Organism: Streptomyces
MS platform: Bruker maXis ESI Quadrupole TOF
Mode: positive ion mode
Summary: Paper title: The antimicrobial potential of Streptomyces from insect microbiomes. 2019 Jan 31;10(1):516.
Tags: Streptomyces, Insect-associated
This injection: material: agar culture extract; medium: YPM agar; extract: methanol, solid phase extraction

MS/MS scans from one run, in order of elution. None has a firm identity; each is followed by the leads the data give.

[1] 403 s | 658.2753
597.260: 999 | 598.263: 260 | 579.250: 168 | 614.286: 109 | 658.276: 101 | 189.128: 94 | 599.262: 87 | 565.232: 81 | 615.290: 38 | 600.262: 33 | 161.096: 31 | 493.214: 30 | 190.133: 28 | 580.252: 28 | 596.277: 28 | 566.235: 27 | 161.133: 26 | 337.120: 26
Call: C31H45N3NaO9S+; most likely C31H45N3O9S as [M+Na]+. No structure assigned.
Chance of each structure for C31H45N3O9S [M+Na]+: 4,5-Dihydrothiazinogeldanamycin, COc1c2c(O)c(c3c1NC(=O)CS3)NC(=O)C(C)=CCCC(OC)C(OC(N)=O)C(C)=CC(C)C(O)C(OC)CC(C)C2 0.46 | not listed 0.54
Peaks: 189.128: C13H17O+ | 579.250: C30H40N2NaO6S+ (CH5NO3 lost) | 597.260: C30H42N2NaO7S+ (CH3NO2 lost) | 614.286: C30H45N3NaO7S+ (CO2 lost) | 658.276: C31H45N3NaO9S+ precursor

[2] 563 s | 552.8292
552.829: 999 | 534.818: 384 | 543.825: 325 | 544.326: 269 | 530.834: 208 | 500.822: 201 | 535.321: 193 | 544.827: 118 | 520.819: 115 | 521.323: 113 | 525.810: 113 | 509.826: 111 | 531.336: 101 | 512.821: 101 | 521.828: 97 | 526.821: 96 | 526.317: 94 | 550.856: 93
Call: Reads as inorganic or metal-containing ion.

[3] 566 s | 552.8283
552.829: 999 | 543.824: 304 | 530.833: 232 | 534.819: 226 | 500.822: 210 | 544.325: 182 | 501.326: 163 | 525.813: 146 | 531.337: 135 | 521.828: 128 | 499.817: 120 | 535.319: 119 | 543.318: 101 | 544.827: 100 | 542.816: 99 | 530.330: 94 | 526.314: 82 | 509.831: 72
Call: Reads as inorganic or metal-containing ion.

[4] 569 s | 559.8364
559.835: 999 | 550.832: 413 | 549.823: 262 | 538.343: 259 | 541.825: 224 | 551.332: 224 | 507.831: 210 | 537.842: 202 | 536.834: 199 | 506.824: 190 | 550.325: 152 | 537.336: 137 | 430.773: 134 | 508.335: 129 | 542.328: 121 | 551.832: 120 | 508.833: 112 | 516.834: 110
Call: Reads as inorganic or metal-containing ion.

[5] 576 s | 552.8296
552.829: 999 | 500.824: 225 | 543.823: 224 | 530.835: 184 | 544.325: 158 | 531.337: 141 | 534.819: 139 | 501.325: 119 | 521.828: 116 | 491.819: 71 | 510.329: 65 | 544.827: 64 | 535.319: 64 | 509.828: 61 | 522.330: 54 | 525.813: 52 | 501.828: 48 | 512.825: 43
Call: Reads as inorganic or metal-containing ion.

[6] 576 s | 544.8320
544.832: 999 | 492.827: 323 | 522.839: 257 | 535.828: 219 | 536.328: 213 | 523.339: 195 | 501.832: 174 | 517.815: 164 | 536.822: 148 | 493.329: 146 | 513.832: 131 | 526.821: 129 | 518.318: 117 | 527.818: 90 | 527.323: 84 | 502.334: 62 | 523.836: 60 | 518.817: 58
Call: Mass differences fit H2O to 526.821, HNCO to 501.832.

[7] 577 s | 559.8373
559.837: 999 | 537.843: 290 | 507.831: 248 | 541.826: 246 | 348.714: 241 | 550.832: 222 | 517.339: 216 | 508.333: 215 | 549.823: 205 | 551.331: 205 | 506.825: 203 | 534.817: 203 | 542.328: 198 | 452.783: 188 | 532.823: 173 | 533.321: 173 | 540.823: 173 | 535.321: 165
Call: Reads as inorganic or metal-containing ion. A better scan would help confirm this.

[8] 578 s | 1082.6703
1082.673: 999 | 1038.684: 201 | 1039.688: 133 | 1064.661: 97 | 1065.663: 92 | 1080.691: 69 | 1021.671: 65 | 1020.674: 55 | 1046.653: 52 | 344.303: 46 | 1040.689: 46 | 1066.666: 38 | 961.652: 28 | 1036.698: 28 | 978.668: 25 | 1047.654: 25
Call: [M+H]+ of C56H95N3O17; a weak lead is Shurimycin A, CNC(=N)NCCCC=CCCCC(C)C1OC(=O)C=CC=CC(C)C(O)CC(O)C(C)C(O)CCC(C)C(O)CC2(O)OC(CC(OC(=O)CC(=O)O)CC(O)CC(O)C(C)C(O)C(C)=CC=CC1C)CC(O)C2O or something close to it.
Chance of each structure for C56H95N3O17 [M+H]+: CN=C(NC)NCCCC=CCCCC(C)C1OC(=O)C=CC=CC(C)C(O)CC(O)C(C)C(O)CCC(C)C(O)CC2(O)OC(CC(OC(=O)CC(=O)O)CC(O)CC(O)CC(O)C(C)=CC=CC1C)CC(O)C2O 0.11 | Azalomycin F4, CN=C(N)NCCCC=CCCCC(C)C1OC(=O)C(C)=CC=CC(C)C(O)CC(O)C(C)C(O)CCC(C)C(O)CC2(O)OC(CC(O)CC(OC(=O)CC(=O)O)CC(O)CC(O)C(C)=CC=CC1C)CC(O)C2O 0.08 | Azalomycin F4a, CN=C(N)NCCCC=CCCCC(C)C1OC(=O)C(C)=CC=CC(C)C(O)CC(O)C(C)C(O)CCC(C)C(O)CC2(O)OC(CC(OC(=O)CC(=O)O)CC(O)CC(O)CC(O)C(C)=CC=CC1C)CC(O)C2O 0.06 | Shurimycin A, CNC(=N)NCCCC=CCCCC(C)C1OC(=O)C=CC=CC(C)C(O)CC(O)C(C)C(O)CCC(C)C(O)CC2(O)OC(CC(OC(=O)CC(=O)O)CC(O)CC(O)C(C)C(O)C(C)=CC=CC1C)CC(O)C2O 0.04 | not listed 0.71
Peaks: 1038.684: C55H96N3O15+ (CO2 lost) | 1046.653: C56H92N3O15+ (2 H2O lost) | 1064.661: C56H94N3O16+ (H2O lost) | 1082.673: C56H96N3O17+ precursor

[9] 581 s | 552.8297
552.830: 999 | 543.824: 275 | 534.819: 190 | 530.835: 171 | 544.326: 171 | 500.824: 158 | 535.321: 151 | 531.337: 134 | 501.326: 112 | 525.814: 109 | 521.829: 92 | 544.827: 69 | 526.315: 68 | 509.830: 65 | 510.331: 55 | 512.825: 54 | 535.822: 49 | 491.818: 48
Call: Reads as inorganic or metal-containing ion.

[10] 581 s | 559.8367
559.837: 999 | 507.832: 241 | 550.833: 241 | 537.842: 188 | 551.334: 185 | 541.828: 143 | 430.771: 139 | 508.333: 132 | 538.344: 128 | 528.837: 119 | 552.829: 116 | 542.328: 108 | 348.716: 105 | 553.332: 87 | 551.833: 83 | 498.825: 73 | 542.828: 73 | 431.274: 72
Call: Reads as inorganic or metal-containing ion.

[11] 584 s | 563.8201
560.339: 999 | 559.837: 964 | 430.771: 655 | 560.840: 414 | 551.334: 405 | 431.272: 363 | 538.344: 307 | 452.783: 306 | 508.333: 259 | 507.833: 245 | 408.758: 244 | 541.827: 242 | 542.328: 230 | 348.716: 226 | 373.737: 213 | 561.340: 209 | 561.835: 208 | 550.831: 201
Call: Reads as inorganic or metal-containing ion.

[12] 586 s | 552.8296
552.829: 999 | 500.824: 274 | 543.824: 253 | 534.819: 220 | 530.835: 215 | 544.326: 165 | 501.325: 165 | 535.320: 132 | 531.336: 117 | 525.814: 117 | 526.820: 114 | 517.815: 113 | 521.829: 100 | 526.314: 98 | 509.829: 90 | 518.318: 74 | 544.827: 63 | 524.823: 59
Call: Reads as inorganic or metal-containing ion.

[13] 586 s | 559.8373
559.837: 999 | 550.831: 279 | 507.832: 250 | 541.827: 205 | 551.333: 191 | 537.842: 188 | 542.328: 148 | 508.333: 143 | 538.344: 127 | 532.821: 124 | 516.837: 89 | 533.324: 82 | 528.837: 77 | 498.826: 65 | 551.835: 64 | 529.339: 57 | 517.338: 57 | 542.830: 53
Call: Reads as inorganic or metal-containing ion.

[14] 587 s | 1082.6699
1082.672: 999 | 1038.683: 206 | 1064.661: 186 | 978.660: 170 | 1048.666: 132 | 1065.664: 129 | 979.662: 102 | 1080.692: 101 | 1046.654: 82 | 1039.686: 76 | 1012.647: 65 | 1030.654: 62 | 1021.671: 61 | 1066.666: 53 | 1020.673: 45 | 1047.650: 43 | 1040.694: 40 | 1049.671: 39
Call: [M+H]+ of C56H95N3O17; a weak lead is Shurimycin A, CNC(=N)NCCCC=CCCCC(C)C1OC(=O)C=CC=CC(C)C(O)CC(O)C(C)C(O)CCC(C)C(O)CC2(O)OC(CC(OC(=O)CC(=O)O)CC(O)CC(O)C(C)C(O)C(C)=CC=CC1C)CC(O)C2O or something close to it.
Chance of each structure for C56H95N3O17 [M+H]+: CN=C(NC)NCCCC=CCCCC(C)C1OC(=O)C=CC=CC(C)C(O)CC(O)C(C)C(O)CCC(C)C(O)CC2(O)OC(CC(OC(=O)CC(=O)O)CC(O)CC(O)CC(O)C(C)=CC=CC1C)CC(O)C2O 0.11 | Azalomycin F4, CN=C(N)NCCCC=CCCCC(C)C1OC(=O)C(C)=CC=CC(C)C(O)CC(O)C(C)C(O)CCC(C)C(O)CC2(O)OC(CC(O)CC(OC(=O)CC(=O)O)CC(O)CC(O)C(C)=CC=CC1C)CC(O)C2O 0.08 | Azalomycin F4a, CN=C(N)NCCCC=CCCCC(C)C1OC(=O)C(C)=CC=CC(C)C(O)CC(O)C(C)C(O)CCC(C)C(O)CC2(O)OC(CC(OC(=O)CC(=O)O)CC(O)CC(O)CC(O)C(C)=CC=CC1C)CC(O)C2O 0.06 | Shurimycin A, CNC(=N)NCCCC=CCCCC(C)C1OC(=O)C=CC=CC(C)C(O)CC(O)C(C)C(O)CCC(C)C(O)CC2(O)OC(CC(OC(=O)CC(=O)O)CC(O)CC(O)C(C)C(O)C(C)=CC=CC1C)CC(O)C2O 0.04 | not listed 0.71
Peaks: 1038.683: C55H96N3O15+ (CO2 lost) | 1046.654: C56H92N3O15+ (2 H2O lost) | 1047.650: C56H91N2O16+ (H2O + NH3 lost) | 1064.661: C56H94N3O16+ (H2O lost) | 1082.672: C56H96N3O17+ precursor

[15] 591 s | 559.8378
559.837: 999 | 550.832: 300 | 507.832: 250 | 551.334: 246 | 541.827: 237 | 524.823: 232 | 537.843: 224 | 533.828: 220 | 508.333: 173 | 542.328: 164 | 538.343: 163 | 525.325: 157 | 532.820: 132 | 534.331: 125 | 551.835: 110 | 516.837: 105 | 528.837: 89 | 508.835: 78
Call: Reads as inorganic or metal-containing ion.
